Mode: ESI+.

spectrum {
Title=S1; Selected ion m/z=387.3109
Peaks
> 95.0839|61
> 99.1156|47
> 109.1006|75 (C8H13+)
> 131.0713|89 (C6H11O3+)
> 132.0718|35
> 133.0802|21
> 138.1366|38
> 221.2163|34
> 221.2362|39
> 239.2382|513 (C16H31O+)
> 240.2381|33
> 241.2382|34
> 257.1878|34
> 270.2808|34
> 297.2676|35
> 313.2615|47
> 314.2748|41
> 345.2157|61
> 346.2222|47
> 347.2296|20
> 370.1697|28
> 384.4756|21
> 385.2764|28
> 385.3927|27
> 385.4423|24
> 387.3115|999 (precursor)
}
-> Best ion formula, uncertain: C22H43O5+. Another ion of the same compound would help confirm this. Confidence 0.85. Observed at 407 s.

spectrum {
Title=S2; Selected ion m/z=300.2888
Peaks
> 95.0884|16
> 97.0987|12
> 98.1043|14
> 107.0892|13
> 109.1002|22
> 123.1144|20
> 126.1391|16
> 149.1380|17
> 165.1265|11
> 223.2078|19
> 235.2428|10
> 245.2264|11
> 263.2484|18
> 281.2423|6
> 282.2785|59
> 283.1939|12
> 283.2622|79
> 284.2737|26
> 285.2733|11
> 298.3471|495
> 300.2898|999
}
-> Composition C18H38NO2+; not identified further. Observed at 404 s.

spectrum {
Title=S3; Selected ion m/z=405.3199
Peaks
> 85.0284|384 (C4H5O2+)
> 87.0436|29
> 91.0326|33
> 97.0306|144
> 99.0431|19
> 109.0253|22
> 110.1067|46
> 127.0408|363
> 128.0438|30
> 129.0539|27
> 131.0706|28
> 145.0510|999 (C6H9O4+)
> 146.0570|76
> 163.0615|250 (C6H11O5+)
> 239.1437|28
> 306.1776|20
> 321.2700|13
> 357.2643|17
> 360.1708|24
> 371.2979|26
> 372.1146|15
> 387.3228|19
> 403.2430|12
}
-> [M+H]+ of C22H44O6; a weak lead is 2-hexadecoxy-6-(hydroxymethyl)oxane-3,4,5-triol, CCCCCCCCCCCCCCCCOC1OC(CO)C(O)C(O)C1O or something close to it. Class: Fatty Acyls. Confidence 0.55. Observed at 390 s.
Chance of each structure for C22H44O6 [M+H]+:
- 2-hexadecoxy-6-(hydroxymethyl)oxane-3,4,5-triol, CCCCCCCCCCCCCCCCOC1OC(CO)C(O)C(O)C1O, p=55%
- none of these, p=45%

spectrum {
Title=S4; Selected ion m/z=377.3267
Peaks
> 89.0610|272
> 90.0595|32
> 97.1008|41 (C7H13+)
> 107.0680|36
> 109.8605|31
> 127.1501|144
> 133.0860|168
> 134.0884|47
> 141.1646|24
> 151.0990|35
> 177.1156|79
> 178.1203|54
> 184.2171|39
> 195.1237|999 (C8H19O5+)
> 197.1347|39
> 227.2440|29
> 271.2629|76 (C17H35O2+)
> 273.2714|45
> 289.2741|39
> 290.2691|31
> 315.2740|24
> 315.2958|25
> 333.2897|50
> 340.1735|30
> 353.1642|35
> 357.2530|22
> 357.2970|21
> 375.2032|19
> 377.3271|895 (precursor)
}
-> [M+H]+ of C21H44O5; a weak lead is 2-[2-[2-(2-tridecoxyethoxy)ethoxy]ethoxy]ethanol, CCCCCCCCCCCCCOCCOCCOCCOCCO or something close to it. Class: Organooxygen compounds. Confidence 0.55. Observed at 417 s.
Chance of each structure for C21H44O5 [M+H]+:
- 2-[2-[2-(2-tridecoxyethoxy)ethoxy]ethoxy]ethanol, CCCCCCCCCCCCCOCCOCCOCCOCCO, p=55%
- 2-[2-[2-[2-(11-methyldodecoxy)ethoxy]ethoxy]ethoxy]ethanol, CC(C)CCCCCCCCCCOCCOCCOCCOCCO, p=4%
- none of these, p=41%

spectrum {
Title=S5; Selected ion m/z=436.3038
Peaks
> 82.0099|18
> 104.0476|75 (C5H7NNa+)
> 133.0878|45
> 170.0462|38 (C7H8NO4+)
> 309.1791|37
> 309.2804|20 (C20H37O2+)
> 327.2905|92 (C20H39O3+)
> 340.3004|41 (C22H39NNa+ (CH4O5 lost))
> 419.2384|40
> 421.3380|29
> 436.3018|999 (precursor)
}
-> [M+Na]+ of C23H43NO5; a weak lead is Glu-C18:0, CCCCCCCCCCCCCCCCCC(=O)NC(CCC(=O)O)C(=O)O or something close to it. Class: Carboxylic acids and derivatives. Another ion of the same compound would help confirm this. Confidence 0.67. Observed at 421 s.

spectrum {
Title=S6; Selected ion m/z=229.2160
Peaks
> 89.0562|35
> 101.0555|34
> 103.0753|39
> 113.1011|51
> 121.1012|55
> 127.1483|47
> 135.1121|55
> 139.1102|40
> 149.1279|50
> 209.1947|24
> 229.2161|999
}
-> Ion C14H29O2+, likely [M+H]+ of C14H28O2; structure open. Observed at 415 s.

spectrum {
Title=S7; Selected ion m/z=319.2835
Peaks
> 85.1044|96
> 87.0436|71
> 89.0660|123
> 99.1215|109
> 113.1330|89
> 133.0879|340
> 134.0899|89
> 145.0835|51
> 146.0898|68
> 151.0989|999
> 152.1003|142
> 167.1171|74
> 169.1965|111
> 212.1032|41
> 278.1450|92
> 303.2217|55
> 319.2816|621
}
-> Small ions: 169.1965 C12H25+, 113.1330 C8H17+, 87.0436 C4H7O2+. No confident formula. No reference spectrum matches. Observed at 398 s.

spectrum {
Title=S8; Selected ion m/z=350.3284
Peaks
> 89.0602|142
> 99.1181|81 (C7H15+)
> 151.0967|448 (C6H15O4+)
> 177.1638|74 (C13H21+)
> 183.2130|167
> 227.2380|89
> 271.2730|86
> 289.2707|163
> 305.2526|77
> 311.2599|78
> 323.2595|27
> 333.2983|999 (C19H41O4+ (NH3 lost))
> 334.0377|26
> 334.3115|306
> 334.9842|65
> 350.3294|107 (precursor)
}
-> [M+NH4]+ of C19H40O4; a weak lead is 2-[2-(2-tridecoxyethoxy)ethoxy]ethanol, CCCCCCCCCCCCCOCCOCCOCCO or something close to it. This scan alone may not settle the call. Confidence 0.60. Observed at 419 s.
Chance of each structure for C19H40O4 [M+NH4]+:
- 2-[2-(2-tridecoxyethoxy)ethoxy]ethanol, CCCCCCCCCCCCCOCCOCCOCCO, p=60%
- none of these, p=40%

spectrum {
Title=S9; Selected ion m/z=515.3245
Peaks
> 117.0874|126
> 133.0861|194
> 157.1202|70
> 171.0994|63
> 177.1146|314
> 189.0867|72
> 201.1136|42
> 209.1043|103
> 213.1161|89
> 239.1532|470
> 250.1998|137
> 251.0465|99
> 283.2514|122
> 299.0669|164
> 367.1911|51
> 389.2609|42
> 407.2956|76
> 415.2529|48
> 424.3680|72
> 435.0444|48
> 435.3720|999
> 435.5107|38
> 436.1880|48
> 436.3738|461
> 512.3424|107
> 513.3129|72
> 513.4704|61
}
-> Best ion formula, uncertain: C24H51O9S+. This scan alone may not settle the call. Much of the strong signal is not assigned to this ion. Observed at 408 s.

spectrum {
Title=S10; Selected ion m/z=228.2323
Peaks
> 83.9941|45
> 85.1027|999
> 99.1178|541 (C7H15+)
> 105.0681|65
> 113.1331|270 (C8H17+)
> 127.1475|167 (C9H19+)
> 169.1960|149 (C12H25+ (C2H5NO lost))
> 171.1437|108
> 191.1740|63
> 210.0940|42
> 210.2135|39
> 219.0227|54
> 228.2330|65 (precursor)
}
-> Composition C14H30NO+; not identified further. This scan alone may not settle the call. Confidence 0.98. Observed at 393 s.

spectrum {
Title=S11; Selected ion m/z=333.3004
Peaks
> 89.0605|97
> 107.0649|54
> 113.1344|140
> 127.1505|57
> 133.0889|479
> 134.0916|96
> 151.0979|999 (C6H15O4+)
> 152.0163|18
> 152.0948|101
> 183.2089|77
> 211.1485|85
> 213.1284|65
> 227.2343|50
> 317.2947|23
> 331.2126|64
> 333.3019|367 (precursor)
}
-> [M+H]+ of C19H40O4; a weak lead is 2-[2-(2-tridecoxyethoxy)ethoxy]ethanol, CCCCCCCCCCCCCOCCOCCOCCO or something close to it. Class: Organooxygen compounds. This scan alone may not settle the call. Confidence 0.62. Observed at 418 s.
Chance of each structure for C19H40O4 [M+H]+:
- 2-[2-(2-tridecoxyethoxy)ethoxy]ethanol, CCCCCCCCCCCCCOCCOCCOCCO, p=62%
- none of these, p=38%

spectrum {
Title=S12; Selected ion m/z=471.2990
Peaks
> 99.1142|46
> 133.0856|25
> 151.0951|52
> 177.1180|52
> 195.1199|194 (C12H19S+)
> 197.1494|29
> 263.1648|36
> 286.2905|39
> 390.1871|13
> 391.3418|999 (C22H47O5+ (SO3 lost))
> 392.3422|179
> 392.8170|20
> 393.4488|16
> 394.2595|36
> 401.2223|50 (C17H37O8S+ (C5H10 lost))
> 451.3384|45
> 460.2824|32
> 468.3882|22
> 469.2464|30
}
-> [M+H]+ of C22H46O8S; a weak lead is CCCCCCCCCCCCCCOCCOCCOCCOCCOS(=O)(=O)O or something close to it. Class: Organic sulfuric acids and derivatives. This scan alone may not settle the call. Confidence 0.65. Observed at 403 s.
Chance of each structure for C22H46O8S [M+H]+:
- CCCCCCCCCCCCCCOCCOCCOCCOCCOS(=O)(=O)O, p=65%
- none of these, p=35%

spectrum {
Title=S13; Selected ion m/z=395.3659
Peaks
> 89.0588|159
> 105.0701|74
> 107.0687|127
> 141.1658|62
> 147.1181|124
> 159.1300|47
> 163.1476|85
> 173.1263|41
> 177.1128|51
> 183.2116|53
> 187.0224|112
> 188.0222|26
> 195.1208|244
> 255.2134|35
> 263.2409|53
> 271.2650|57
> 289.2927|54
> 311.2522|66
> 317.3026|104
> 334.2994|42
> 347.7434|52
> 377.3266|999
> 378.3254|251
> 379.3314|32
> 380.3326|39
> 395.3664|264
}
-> Best ion formula, uncertain: C29H47+. This scan alone may not settle the call. Much of the strong signal is not assigned to this ion. Observed at 419 s.

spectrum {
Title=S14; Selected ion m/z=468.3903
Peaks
> 85.1018|13
> 89.0597|54
> 98.1054|12
> 103.0790|12
> 125.1308|12
> 127.1476|12
> 133.0851|169
> 134.0920|28
> 169.1956|12
> 175.9780|11
> 177.1133|167
> 194.0716|14
> 195.1200|12
> 201.1626|10
> 221.1413|27
> 239.1466|27
> 243.1406|11
> 245.1631|18
> 257.2458|88
> 283.1728|104
> 301.2719|15
> 323.1524|14
> 386.2751|10
> 393.2941|16
> 407.3312|23
> 426.1439|15
> 437.2204|11
> 451.2659|12
> 451.3034|19
> 451.3617|999 (C24H51O7+ (NH3 lost))
> 451.4266|10
> 452.3680|238
> 453.3878|17
> 464.0035|14
> 466.3206|12
> 468.3865|565 (precursor)
}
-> [M+NH4]+ of C24H50O7; a weak lead is Hexaethylene glycol monododecyl ether, CCCCCCCCCCCCOCCOCCOCCOCCOCCOCCO or something close to it. Class: Organooxygen compounds. Confidence 0.69. Observed at 396 s.
Chance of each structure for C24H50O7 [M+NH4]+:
- Hexaethylene glycol monododecyl ether, CCCCCCCCCCCCOCCOCCOCCOCCOCCOCCO, p=69%
- none of these, p=31%

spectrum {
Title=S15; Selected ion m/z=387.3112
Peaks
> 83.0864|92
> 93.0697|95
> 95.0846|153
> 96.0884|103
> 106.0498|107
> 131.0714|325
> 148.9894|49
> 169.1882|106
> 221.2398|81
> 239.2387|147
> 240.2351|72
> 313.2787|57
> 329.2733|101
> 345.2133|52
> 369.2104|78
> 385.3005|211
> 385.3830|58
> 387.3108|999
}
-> Best ion formula, uncertain: C22H43O5+. This scan alone may not settle the call. Observed at 402 s.

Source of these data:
Sample origin: Homo sapiens
MS platform: maXis
Preparation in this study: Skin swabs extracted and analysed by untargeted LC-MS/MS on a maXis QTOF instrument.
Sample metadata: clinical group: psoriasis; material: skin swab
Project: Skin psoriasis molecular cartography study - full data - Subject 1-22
